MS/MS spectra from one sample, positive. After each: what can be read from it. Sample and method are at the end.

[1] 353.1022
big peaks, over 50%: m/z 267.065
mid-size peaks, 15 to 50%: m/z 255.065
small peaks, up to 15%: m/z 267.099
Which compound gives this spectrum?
Ranked ion formulas (unconfirmed): C20H17O6+ (score 0.89, explains 73%). The first would be C20H16O6 as [M+H]+. Assuming C20H17O6+: peaks explained: 267.065 C16H11O4+, 255.065 C15H11O4+. tR 10.4 min.

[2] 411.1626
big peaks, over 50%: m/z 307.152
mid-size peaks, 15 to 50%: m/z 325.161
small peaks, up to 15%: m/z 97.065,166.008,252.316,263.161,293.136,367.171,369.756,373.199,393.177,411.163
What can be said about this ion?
Losses from the precursor: C3H2O3 to 325.161. By mass alone: 97.065 C6H9O+. tR 11.2 min.

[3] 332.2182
big peaks, over 50%: m/z 86.096 [C5H12N+]
small peaks, up to 15%: m/z 131.056,173.092 [C7H13N2O3+],199.178
What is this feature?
Tentatively Marimastat, CNC(=O)C(NC(=O)C(CC(C)C)C(O)C(=O)NO)C(C)(C)C or a related isomer (C15H29N3O5, [M+H]+). (p = 0.52). tR 5.6 min.
Ranked candidates for C15H29N3O5 [M+H]+: Marimastat, CNC(=O)C(NC(=O)C(CC(C)C)C(O)C(=O)NO)C(C)(C)C, p=0.41; Ile-Leu-Ser, CCC(C)C(N)C(=O)NC(CC(C)C)C(=O)NC(CO)C(=O)O, p=0.08; Ile-Ile-Ser, CCC(C)C(N)C(=O)NC(C(=O)NC(CO)C(=O)O)C(C)CC, p=0.07; Leu-Leu-Ser, CC(C)CC(N)C(=O)NC(CC(C)C)C(=O)NC(CO)C(=O)O, p=0.07; Ile-Ser-Ile, CCC(C)C(N)C(=O)NC(CO)C(=O)NC(C(=O)O)C(C)CC, p=0.06; other, p=0.31

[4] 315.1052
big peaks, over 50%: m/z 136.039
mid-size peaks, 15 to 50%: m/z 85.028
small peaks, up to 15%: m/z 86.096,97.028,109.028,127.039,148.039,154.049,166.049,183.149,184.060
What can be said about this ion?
By mass alone: 154.049 C7H8NO3+, 97.028 C5H5O2+, 85.028 C4H5O2+. tR 2.8 min.

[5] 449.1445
big peaks, over 50%: m/z 121.028 [C7H5O2+]
small peaks, up to 15%: m/z 118.410,173.500,173.518,342.053
Which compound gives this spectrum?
Ion formula probably C22H25O10+. Another ion of the same compound would help confirm this. (p = 0.56). tR 4.3 min.

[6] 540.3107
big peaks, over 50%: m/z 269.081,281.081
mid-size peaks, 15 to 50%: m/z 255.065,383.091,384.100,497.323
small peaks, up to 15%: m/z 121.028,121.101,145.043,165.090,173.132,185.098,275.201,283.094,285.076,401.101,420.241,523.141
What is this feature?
By mass alone: 173.132 C13H17+, 121.101 C9H13+. tR 10.4 min.

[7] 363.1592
big peaks, over 50%: m/z 363.159 [precursor]
small peaks, up to 15%: m/z 164.801,221.158,297.344,307.096 [C19H15O4+]
Best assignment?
Ion formula probably C23H23O4+. (p = 0.61). tR 12.4 min.

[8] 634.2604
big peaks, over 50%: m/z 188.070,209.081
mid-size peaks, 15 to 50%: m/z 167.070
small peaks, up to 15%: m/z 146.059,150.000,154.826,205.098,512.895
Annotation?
Ranked ion formulas (unconfirmed): C26H46NNaO13P+ (score 0.29, explains 88%). By mass alone: 167.070 C9H11O3+, 146.059 C9H8NO+. tR 5.6 min.

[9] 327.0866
big peaks, over 50%: m/z 281.081 [C17H13O4+]
mid-size peaks, 15 to 50%: m/z 309.076
small peaks, up to 15%: m/z 119.049 [C8H7O+],137.059 [C8H9O2+],250.282
What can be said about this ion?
Likely formula C18H14O6 ([M+H]+, ion C18H15O6+). (p = 0.72). tR 8.9 min.

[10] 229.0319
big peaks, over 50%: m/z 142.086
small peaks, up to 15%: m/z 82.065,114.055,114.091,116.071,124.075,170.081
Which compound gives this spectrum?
Not annotated. tR 2.7 min.

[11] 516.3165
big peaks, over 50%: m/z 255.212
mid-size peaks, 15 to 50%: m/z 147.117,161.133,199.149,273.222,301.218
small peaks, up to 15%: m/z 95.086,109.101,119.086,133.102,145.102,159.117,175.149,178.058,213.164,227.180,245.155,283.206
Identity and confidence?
By mass alone: 147.117 C11H15+, 109.101 C8H13+. tR 11.1 min.

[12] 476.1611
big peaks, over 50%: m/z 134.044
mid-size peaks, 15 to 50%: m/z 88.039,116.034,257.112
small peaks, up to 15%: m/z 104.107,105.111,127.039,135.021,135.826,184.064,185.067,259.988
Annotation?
By mass alone: 116.034 C4H6NO3+, 104.107 C5H14NO+, 88.039 C3H6NO2+. tR 1.8 min.

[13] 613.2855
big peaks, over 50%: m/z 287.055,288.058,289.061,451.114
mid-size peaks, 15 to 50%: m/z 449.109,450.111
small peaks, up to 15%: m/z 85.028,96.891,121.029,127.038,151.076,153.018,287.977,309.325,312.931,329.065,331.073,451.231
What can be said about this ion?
By mass alone: 127.038 C6H7O3+, 85.028 C4H5O2+. tR 8.4 min.

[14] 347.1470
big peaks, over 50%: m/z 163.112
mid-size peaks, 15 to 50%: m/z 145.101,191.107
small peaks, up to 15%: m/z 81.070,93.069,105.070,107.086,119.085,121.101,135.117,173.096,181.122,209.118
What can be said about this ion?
By mass alone: 163.112 C11H15O+, 145.101 C11H13+, 121.101 C9H13+, 107.086 C8H11+, 105.070 C8H9+, 93.069 C7H9+. tR 10.7 min.

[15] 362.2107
big peaks, over 50%: m/z 155.118 [C8H15N2O+]
mid-size peaks, 15 to 50%: m/z 104.052 [C4H10NS+],203.121 [C9H19N2OS+],344.279
small peaks, up to 15%: m/z 86.096 [C5H12N+],110.096 [C7H12N+],116.070 [C5H10NO2+],120.081 [C8H10N+],158.100 [C8H16NS+],169.135,215.139 [C10H19N2O3+],215.897,326.269,360.405
What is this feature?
Likely formula C16H31N3O4S ([M+H]+, ion C16H32N3O4S+). Likely class: Carboxylic acids and derivatives. (p = 0.99). tR 8.7 min.
Ranked candidates for C16H31N3O4S [M+H]+: Met-Val-Leu, CSCCC(N)C(=O)NC(C(=O)NC(CC(C)C)C(=O)O)C(C)C, p=0.13; Val-Met-Leu, CSCCC(NC(=O)C(N)C(C)C)C(=O)NC(CC(C)C)C(=O)O, p=0.03; Val-Met-Ile, CCC(C)C(NC(=O)C(CCSC)NC(=O)C(N)C(C)C)C(=O)O, p=0.03; other, p=0.81

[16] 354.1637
big peaks, over 50%: m/z 178.032 [C3H9NNaO6+]
mid-size peaks, 15 to 50%: m/z 221.126 [C10H18N2NaO2+],267.131 [C11H20N2NaO4+]
small peaks, up to 15%: m/z 106.987,154.047 [C5H9NNaO3+],154.908,205.043 [C4H10N2NaO6+],251.049,269.307,297.056,336.155,354.165 [precursor]
What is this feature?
Ion formula probably C14H25N3NaO6+. This scan alone may not settle the call. (p = 0.82). tR 6.3 min.

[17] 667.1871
big peaks, over 50%: m/z 257.081 [C15H13O4+]
small peaks, up to 15%: m/z 139.038 [C7H7O3+],325.113,439.198,511.692
Annotation?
Ion formula probably C30H35O17+. (p = 0.87). tR 8.0 min.

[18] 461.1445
big peaks, over 50%: m/z 299.091 [C17H15O5+]
small peaks, up to 15%: m/z 86.096,173.128,201.122,231.156,284.068,377.792,458.761
Best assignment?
Ion formula probably C23H25O10+. This scan alone may not settle the call. (p = 0.83). tR 8.3 min.

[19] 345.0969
big peaks, over 50%: m/z 121.028 [C7H5O2+]
mid-size peaks, 15 to 50%: m/z 173.503
small peaks, up to 15%: m/z 98.394,126.448,167.290,189.560,220.964,269.082
What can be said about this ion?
Ion formula probably C18H17O7+. (p = 0.89). tR 12.3 min.

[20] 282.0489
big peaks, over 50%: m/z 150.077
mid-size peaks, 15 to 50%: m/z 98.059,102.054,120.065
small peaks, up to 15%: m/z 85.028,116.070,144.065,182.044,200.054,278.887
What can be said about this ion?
By mass alone: 150.077 C6H8N5+, 144.065 C6H10NO3+, 120.065 C4H10NO3+, 116.070 C5H10NO2+, 102.054 C4H8NO2+, 98.059 C5H8NO+, 85.028 C4H5O2+. tR 1.7 min.

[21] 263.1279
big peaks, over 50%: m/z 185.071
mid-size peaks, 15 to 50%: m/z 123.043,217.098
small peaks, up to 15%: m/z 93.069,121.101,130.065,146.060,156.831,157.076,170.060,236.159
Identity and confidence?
By mass alone: 130.065 C9H8N+, 123.043 C7H7O2+, 121.101 C9H13+, 93.069 C7H9+. tR 10.9 min.

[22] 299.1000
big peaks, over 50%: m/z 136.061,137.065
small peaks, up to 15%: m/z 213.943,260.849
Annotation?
Ion formula probably C14H16N2NaO4+. Another ion of the same compound would help confirm this. tR 5.3 min.

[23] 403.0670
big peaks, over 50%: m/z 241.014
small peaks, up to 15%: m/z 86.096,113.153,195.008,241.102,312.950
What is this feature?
Losses from the precursor: C6H10O5 to 241.014. By mass alone: 86.096 C5H12N+. tR 2.2 min.

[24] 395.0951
big peaks, over 50%: m/z 219.062 [C10H12NaO4+],395.095 [precursor]
mid-size peaks, 15 to 50%: m/z 261.073 [C12H14NaO5+]
small peaks, up to 15%: m/z 163.000 [C6H4NaO4+],272.949,377.086
What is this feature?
Tentatively O=C(OCC(O)COC1OC(C(=O)O)C(O)C(O)C1O)c1ccccc1 or a related isomer (C16H20O10, [M+Na]+). (p = 0.53). tR 8.7 min.
Ranked candidates for C16H20O10 [M+Na]+: O=C(OCC(O)COC1OC(C(=O)O)C(O)C(O)C1O)c1ccccc1, p=0.28; other, p=0.72

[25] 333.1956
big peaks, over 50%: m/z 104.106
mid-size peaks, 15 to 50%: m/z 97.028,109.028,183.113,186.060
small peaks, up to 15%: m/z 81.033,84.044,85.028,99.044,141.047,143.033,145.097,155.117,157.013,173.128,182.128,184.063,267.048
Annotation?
Ranked ion formulas (unconfirmed): C14H29N4O3S+ (score 0.33, explains 77%). By mass alone: 173.128 C8H17N2O2+, 109.028 C6H5O2+, 104.106 C5H14NO+, 97.028 C5H5O2+, 81.033 C5H5O+. Possible markers: 104.106 (choline). tR 1.8 min.

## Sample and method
Organism: Sorghum bicolor
Mass spectrometer: Orbitrap Fusion
Study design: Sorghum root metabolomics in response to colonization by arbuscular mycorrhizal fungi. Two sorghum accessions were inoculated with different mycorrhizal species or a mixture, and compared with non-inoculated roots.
Sample: material: root; method: HSS T3 reversed-phase LC, positive ESI, Orbitrap Fusion; strain: accession PI56
Dataset: Sorghum Root Metabolomics
Tags: Sorghum, root, plant
